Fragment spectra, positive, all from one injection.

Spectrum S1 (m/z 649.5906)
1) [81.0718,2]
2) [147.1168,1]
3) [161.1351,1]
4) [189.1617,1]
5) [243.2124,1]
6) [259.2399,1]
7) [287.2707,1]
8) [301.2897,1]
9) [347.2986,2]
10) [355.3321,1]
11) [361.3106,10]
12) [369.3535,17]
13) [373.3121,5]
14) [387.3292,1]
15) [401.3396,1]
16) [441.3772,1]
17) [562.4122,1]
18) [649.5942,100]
A weak lead: CE 18:2, C45H76O2, [M+H]+. Confidence 0.56. Eluted at 638 s.
Assigned peaks: 147.1168 = C11H15+; 243.2124 = C18H27+; 301.2897 = C22H37+; 361.3106 = C24H41O2+; 369.3535 = C27H45+; 373.3121 = C25H41O2+; 387.3292 = C26H43O2+; 649.5942 = precursor

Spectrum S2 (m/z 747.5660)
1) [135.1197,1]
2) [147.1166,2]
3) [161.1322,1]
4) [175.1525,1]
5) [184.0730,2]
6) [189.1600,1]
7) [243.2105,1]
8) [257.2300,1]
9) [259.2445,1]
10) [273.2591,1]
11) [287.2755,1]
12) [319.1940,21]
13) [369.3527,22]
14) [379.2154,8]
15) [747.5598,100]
Low-mass fragments fit 161.1322 C12H17+, 147.1166 C11H15+. Formula candidates: C40H80N2O8P+ (score 0.36, explains 89%). Eluted at 639 s.

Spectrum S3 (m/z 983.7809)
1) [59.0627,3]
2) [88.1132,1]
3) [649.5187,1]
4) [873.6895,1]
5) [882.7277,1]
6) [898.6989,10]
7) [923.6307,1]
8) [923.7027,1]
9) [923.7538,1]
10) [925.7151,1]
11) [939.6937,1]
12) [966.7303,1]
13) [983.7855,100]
Ion formula probably C63H103N2O6+. This ion alone may not settle the call. Confidence 0.81. Eluted at 583 s.
Assigned peaks: 88.1132 = C5H14N+; 898.6989 = C58H92NO6+ (C5H11N lost); 923.7027 = C60H93NO6+•; 923.7538 = C62H99O5+ (CH4N2O lost); 925.7151 = C60H95NO6+•; 983.7855 = precursor

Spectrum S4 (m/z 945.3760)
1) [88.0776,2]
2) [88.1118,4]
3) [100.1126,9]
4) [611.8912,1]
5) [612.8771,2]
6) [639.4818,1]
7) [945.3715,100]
Low-mass fragments fit 100.1126 C6H14N+, 88.1118 C5H14N+. Eluted at 624 s.

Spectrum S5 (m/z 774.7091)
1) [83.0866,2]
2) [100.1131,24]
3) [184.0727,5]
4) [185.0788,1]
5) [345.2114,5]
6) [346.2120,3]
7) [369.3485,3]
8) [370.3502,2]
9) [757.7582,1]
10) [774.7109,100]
Low-mass fragments fit 100.1131 C6H14N+, 83.0866 C6H11+. Eluted at 643 s.

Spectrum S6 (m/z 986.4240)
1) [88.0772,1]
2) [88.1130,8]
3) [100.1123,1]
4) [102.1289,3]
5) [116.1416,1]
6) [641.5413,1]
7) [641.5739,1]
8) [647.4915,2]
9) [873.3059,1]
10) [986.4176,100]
Low-mass fragments fit 102.1289 C6H16N+, 100.1123 C6H14N+, 88.1130 C5H14N+. Eluted at 626 s.

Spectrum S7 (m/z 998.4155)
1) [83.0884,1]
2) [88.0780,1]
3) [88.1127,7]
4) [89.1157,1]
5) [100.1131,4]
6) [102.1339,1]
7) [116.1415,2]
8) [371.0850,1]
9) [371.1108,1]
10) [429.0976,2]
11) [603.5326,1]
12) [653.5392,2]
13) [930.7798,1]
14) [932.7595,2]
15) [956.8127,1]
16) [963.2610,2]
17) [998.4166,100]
Low-mass fragments fit 100.1131 C6H14N+, 88.1127 C5H14N+. Eluted at 627 s.

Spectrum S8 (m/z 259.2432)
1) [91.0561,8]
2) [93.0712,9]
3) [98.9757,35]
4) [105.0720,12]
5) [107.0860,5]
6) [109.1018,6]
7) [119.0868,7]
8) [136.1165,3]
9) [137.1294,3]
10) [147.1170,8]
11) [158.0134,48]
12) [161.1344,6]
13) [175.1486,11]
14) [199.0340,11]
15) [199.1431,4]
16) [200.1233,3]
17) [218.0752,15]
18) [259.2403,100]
Low-mass fragments fit 147.1170 C11H15+, 119.0868 C9H11+, 109.1018 C8H13+, 107.0860 C8H11+, 93.0712 C7H9+. Eluted at 651 s.

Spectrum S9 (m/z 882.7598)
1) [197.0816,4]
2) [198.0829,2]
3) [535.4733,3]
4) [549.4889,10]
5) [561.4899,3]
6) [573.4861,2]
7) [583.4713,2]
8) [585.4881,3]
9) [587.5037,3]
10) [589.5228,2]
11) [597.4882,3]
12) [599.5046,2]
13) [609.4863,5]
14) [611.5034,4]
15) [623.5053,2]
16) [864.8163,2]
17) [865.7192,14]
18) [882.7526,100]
Ion formula C56H100NO6+; adduct and structure open. Class: Glycerolipids. Confidence 0.93. Eluted at 595 s.
Assigned peaks: 197.0816 = C10H13O4+; 535.4733 = C34H63O4+; 549.4889 = C35H65O4+; 561.4899 = C36H65O4+; 573.4861 = C37H65O4+; 583.4713 = C38H63O4+; 585.4881 = C38H65O4+; 587.5037 = C38H67O4+; 589.5228 = C38H69O4+; 597.4882 = C39H65O4+; 599.5046 = C39H67O4+; 609.4863 = C40H65O4+; 611.5034 = C40H67O4+; 623.5053 = C41H67O4+; 882.7526 = precursor

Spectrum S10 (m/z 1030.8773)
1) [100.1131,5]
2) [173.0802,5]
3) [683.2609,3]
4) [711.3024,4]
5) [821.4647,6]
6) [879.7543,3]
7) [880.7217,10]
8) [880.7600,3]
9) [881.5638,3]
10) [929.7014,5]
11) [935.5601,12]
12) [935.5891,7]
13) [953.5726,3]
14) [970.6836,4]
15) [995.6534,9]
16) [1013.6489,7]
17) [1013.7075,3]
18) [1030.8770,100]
Ion formula probably C67H116NO6+. Eluted at 619 s.

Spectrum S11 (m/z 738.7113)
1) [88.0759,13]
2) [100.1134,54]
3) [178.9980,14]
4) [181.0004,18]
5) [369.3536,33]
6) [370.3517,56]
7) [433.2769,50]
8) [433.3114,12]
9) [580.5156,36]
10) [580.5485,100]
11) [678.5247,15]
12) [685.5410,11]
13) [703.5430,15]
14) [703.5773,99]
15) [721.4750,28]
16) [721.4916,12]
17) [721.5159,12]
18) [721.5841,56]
Ion formula probably C50H92NO2+. Eluted at 665 s.

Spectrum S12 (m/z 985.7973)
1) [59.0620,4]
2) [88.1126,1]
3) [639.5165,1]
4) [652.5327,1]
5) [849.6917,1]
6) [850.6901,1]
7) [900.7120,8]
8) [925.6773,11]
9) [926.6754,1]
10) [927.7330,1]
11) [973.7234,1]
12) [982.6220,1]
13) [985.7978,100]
Ion formula probably C63H105N2O6+. This ion alone may not settle the call. Eluted at 594 s.

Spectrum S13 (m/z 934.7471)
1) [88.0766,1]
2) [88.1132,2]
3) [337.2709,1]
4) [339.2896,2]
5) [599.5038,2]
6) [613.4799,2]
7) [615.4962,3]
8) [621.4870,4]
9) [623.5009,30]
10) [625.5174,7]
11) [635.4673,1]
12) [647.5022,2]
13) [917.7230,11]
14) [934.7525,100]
Ion C59H100NO7+, likely [M+NH4]+ of C59H96O7; structure open. Class: Glycerolipids. Confidence 0.89. Eluted at 567 s.
Assigned peaks: 339.2896 = C21H39O3+; 599.5038 = C39H67O4+; 615.4962 = C39H67O5+; 621.4870 = C41H65O4+; 623.5009 = C41H67O4+; 625.5174 = C41H69O4+; 647.5022 = C43H67O4+; 917.7230 = C59H97O7+ (NH3 lost); 934.7525 = precursor

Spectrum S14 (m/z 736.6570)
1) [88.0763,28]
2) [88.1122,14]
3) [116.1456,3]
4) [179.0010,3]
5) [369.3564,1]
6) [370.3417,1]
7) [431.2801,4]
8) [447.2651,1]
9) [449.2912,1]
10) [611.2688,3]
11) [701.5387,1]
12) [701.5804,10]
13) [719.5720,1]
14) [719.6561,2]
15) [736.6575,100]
Low-mass fragments fit 88.1122 C5H14N+, 88.0763 C4H10NO+. Eluted at 639 s.

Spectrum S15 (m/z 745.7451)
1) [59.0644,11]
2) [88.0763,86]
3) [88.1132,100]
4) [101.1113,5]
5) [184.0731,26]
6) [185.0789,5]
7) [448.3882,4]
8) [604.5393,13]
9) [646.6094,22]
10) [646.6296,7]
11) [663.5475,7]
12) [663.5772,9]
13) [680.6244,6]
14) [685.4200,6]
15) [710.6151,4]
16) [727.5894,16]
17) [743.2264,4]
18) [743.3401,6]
Low-mass fragments fit 88.1132 C5H14N+, 88.0763 C4H10NO+. Eluted at 555 s.

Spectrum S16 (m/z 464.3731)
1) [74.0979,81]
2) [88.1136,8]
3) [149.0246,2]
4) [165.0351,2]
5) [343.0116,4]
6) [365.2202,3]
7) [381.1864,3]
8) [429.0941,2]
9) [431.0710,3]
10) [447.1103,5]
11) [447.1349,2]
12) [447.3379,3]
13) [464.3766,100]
Ion formula C28H50NO4+; adduct and structure open. A better scan would help confirm this. Eluted at 670 s.

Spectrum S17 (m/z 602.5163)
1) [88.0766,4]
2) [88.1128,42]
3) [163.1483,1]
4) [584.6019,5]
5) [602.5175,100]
Ion formula probably C38H68NO4+. A better scan would help confirm this. Confidence 0.69. Eluted at 582 s.
Possible structures for C38H67NO4 [M+H]+ (probability): CCCCCNC(=O)CCCCCCCCCCCCCOC1CC2(C)C(O)CCC2C2CCC3CC(=O)CCC3(C)C12, p=14%; something else, p=86%
Assigned peaks: 88.0766 = C4H10NO+; 88.1128 = C5H14N+; 602.5175 = precursor

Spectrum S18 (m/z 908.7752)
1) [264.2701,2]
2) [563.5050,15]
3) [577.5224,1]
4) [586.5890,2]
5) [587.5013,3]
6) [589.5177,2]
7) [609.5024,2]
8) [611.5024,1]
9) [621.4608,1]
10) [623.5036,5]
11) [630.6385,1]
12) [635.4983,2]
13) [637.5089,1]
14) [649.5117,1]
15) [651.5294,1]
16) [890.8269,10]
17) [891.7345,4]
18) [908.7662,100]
Ion formula probably C58H102NO6+. Class: Glycerolipids. Confidence 0.83. Eluted at 609 s.
Assigned peaks: 264.2701 = C18H34N+; 563.5050 = C36H67O4+; 577.5224 = C37H69O4+; 587.5013 = C38H67O4+; 589.5177 = C38H69O4+; 611.5024 = C40H67O4+; 623.5036 = C41H67O4+; 908.7662 = precursor

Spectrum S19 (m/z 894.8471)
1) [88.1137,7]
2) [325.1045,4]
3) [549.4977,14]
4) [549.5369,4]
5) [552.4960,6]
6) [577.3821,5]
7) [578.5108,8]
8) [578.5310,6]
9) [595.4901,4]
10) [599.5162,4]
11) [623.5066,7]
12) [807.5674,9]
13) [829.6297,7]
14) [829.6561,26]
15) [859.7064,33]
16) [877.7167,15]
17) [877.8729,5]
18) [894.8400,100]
Ion formula probably C56H112NO6+. Eluted at 631 s.

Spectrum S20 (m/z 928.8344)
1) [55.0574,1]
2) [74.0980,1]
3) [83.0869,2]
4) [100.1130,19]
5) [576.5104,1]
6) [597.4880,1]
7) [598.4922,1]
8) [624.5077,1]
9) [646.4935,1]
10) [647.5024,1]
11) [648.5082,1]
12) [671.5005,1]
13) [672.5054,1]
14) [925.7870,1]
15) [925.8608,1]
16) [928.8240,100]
Ion formula probably C59H110NO6+. Confidence 0.57. Eluted at 606 s.

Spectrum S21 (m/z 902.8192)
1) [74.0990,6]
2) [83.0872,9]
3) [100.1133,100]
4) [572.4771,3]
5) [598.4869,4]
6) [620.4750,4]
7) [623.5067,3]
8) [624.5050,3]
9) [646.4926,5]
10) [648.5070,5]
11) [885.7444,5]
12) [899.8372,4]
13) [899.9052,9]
Ion formula probably C57H108NO6+. Confidence 0.78. Eluted at 603 s.

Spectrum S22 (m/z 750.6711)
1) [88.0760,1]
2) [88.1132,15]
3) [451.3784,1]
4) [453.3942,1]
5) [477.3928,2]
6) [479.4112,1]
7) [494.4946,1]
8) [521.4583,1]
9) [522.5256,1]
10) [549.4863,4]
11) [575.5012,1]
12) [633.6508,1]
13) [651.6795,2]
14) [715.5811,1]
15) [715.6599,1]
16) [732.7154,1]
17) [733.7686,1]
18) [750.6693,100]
Low-mass fragments fit 88.1132 C5H14N+, 88.0760 C4H10NO+. Eluted at 563 s.

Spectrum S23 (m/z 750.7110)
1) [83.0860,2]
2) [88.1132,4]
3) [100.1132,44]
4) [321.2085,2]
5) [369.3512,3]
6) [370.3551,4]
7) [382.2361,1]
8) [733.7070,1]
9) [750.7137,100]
Ion formula probably C51H92NO2+. A better scan would help confirm this. Confidence 0.68. Eluted at 652 s.
Assigned peaks: 83.0860 = C6H11+; 369.3512 = C27H45+; 750.7137 = precursor

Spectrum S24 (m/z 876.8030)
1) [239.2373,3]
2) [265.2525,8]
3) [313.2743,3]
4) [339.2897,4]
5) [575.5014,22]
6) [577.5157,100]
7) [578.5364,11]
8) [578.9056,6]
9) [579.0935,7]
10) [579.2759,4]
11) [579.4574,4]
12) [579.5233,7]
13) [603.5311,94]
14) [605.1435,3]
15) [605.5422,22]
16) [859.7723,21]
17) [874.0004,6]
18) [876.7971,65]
Ion formula C55H106NO6+; adduct and structure open. A better scan would help confirm this. Eluted at 631 s.

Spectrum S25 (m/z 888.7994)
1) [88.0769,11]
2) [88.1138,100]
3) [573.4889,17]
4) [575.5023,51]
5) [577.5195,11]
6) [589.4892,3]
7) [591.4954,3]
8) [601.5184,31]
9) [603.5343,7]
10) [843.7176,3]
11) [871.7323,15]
Ion formula C56H106NO6+; adduct and structure open. Class: Glycerolipids. Confidence 0.97. Eluted at 590 s.
Assigned peaks: 573.4889 = C37H65O4+; 575.5023 = C37H67O4+; 577.5195 = C37H69O4+; 601.5184 = C39H69O4+; 603.5343 = C39H71O4+

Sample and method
Species: Homo sapiens
Clinical group: healthy control
Material: plasma
Treatment: rest
Method: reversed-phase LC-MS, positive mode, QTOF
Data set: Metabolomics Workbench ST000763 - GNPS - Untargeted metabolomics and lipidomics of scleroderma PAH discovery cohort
